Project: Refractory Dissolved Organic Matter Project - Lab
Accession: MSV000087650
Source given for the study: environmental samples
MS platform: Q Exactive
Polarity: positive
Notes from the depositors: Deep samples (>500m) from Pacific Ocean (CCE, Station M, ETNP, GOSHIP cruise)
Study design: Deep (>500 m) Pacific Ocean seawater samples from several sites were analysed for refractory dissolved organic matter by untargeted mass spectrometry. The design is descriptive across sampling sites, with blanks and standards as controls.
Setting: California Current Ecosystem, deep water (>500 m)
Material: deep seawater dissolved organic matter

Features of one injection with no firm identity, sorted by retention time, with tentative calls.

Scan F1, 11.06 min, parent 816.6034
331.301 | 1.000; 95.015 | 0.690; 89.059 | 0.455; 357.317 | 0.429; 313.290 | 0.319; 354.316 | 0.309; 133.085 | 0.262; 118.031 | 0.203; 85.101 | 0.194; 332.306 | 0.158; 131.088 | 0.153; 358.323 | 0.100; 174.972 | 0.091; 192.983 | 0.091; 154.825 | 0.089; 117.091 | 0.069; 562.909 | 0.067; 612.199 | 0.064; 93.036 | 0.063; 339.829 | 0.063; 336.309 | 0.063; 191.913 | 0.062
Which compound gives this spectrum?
By mass alone: 133.085 C6H13O3+, 117.091 C6H13O2+, 89.059 C4H9O2+, 85.101 C6H13+.

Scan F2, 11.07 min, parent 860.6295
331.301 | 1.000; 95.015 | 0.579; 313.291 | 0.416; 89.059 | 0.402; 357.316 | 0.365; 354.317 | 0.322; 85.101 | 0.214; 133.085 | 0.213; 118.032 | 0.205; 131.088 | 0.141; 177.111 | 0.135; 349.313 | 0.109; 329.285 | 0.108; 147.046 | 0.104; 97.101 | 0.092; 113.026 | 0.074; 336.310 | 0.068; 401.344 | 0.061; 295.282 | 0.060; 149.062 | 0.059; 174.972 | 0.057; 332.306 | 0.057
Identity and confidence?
Ion formula probably C43H90NO15+. The call may need more than this one scan.

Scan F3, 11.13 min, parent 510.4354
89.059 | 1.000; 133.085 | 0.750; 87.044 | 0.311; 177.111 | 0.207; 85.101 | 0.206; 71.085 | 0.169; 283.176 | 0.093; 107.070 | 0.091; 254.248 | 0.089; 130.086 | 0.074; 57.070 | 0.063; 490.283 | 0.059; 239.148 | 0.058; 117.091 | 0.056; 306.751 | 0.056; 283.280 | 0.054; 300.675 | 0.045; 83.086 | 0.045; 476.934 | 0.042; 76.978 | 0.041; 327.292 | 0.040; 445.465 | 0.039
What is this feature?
Ion formula probably C27H60NO7+.
Ranked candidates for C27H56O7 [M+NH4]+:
CCCCCCCCCCCCCCCOCCOCCOCCOCCOCCOCCO (50%)
something else (50%)
Fragment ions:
57.070 C4H9+
71.085 C5H11+
83.086 C6H11+
85.101 C6H13+
87.044 C4H7O2+
107.070 C4H11O3+
117.091 C6H13O2+
239.148 C10H23O6+

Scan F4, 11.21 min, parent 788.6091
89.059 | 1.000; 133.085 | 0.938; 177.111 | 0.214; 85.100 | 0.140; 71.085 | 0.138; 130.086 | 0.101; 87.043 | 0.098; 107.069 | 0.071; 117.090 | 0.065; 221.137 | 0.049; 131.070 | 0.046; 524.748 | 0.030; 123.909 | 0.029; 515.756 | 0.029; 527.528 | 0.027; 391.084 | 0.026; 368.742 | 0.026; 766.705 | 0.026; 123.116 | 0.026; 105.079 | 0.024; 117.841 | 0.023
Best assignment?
[M+NH4]+ of C40H82O13; a weak lead is CCCCCCCCCCCCCCCCOCCOCCOCCOCCOCCOCCOCCOCCOCCOCCOCCOCCO or something close to it. Class: Organooxygen compounds.
Ranked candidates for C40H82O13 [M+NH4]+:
CCCCCCCCCCCCCCCCOCCOCCOCCOCCOCCOCCOCCOCCOCCOCCOCCOCCO (38%)
CCCCCCCCC(CCCCCC)COCCOCCOCCOCCOCCOCCOCCOCCOCCOCCOCCOCCO (5%)
CCCCCCCCCCCCC(CC)COCCOCCOCCOCCOCCOCCOCCOCCOCCOCCOCCOCCO (4%)
something else (53%)
Fragment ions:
71.085 C5H11+
85.100 C6H13+
87.043 C4H7O2+
89.059 C4H9O2+
107.069 C4H11O3+
117.090 C6H13O2+
131.070 C6H11O3+
133.085 C6H13O3+
177.111 C8H17O4+
221.137 C10H21O5+

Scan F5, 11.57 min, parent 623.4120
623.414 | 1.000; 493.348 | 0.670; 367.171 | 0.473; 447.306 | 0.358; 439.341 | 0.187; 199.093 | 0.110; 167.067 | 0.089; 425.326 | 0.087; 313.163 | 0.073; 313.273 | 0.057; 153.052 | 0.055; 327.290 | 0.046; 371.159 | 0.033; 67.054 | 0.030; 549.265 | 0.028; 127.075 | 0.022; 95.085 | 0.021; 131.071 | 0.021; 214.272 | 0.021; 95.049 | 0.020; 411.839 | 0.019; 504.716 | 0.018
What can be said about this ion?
Tentative formulas, best first: C33H60NaO9+, score 0.29.

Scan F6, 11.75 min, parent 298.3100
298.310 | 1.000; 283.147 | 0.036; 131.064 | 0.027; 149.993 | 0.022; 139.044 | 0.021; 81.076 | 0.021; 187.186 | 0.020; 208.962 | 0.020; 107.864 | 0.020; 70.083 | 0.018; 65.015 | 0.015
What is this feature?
Ion formula probably C19H40NO+.

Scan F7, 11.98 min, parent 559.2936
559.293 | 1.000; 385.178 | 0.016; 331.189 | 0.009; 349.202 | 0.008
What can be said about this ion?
Ion formula probably C33H45NaO4P+. Another ion of the same compound would help confirm this.

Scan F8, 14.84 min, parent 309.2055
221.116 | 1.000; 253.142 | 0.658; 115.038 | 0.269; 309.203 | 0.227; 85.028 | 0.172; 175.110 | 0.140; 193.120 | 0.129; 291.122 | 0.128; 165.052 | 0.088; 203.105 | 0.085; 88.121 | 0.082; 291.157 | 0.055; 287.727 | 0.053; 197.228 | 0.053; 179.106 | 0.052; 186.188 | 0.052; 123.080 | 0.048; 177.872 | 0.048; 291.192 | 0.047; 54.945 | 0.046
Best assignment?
Ion formula probably C18H29O4+. A better scan would help confirm this.
Fragment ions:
85.028 C4H5O2+
115.038 C5H7O3+
123.080 C8H11O+
175.110 C12H15O+
179.106 C11H15O2+
221.116 C13H17O3+ (C5H12O lost)
253.142 C14H21O4+ (C4H8 lost)
309.203 C18H29O4+ (precursor)

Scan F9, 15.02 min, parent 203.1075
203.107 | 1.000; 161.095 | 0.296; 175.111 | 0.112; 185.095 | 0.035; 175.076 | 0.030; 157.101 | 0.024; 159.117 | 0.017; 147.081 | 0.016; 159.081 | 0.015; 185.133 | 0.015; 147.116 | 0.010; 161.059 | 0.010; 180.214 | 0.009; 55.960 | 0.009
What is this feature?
Precursor loses C2H4 to 175.076, C2H2O to 161.095. By mass alone: 157.101 C12H13+.

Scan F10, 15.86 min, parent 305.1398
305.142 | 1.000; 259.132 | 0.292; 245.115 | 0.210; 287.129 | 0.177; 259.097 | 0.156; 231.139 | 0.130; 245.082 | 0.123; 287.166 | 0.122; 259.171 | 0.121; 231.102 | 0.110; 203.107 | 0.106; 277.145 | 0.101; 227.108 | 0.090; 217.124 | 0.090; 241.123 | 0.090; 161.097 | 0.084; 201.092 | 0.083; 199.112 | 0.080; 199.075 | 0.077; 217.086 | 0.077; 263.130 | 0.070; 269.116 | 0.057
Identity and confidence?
Precursor loses H2O to 287.129, CO to 277.145, C2H6O to 259.097, C2H2O3 to 231.139.
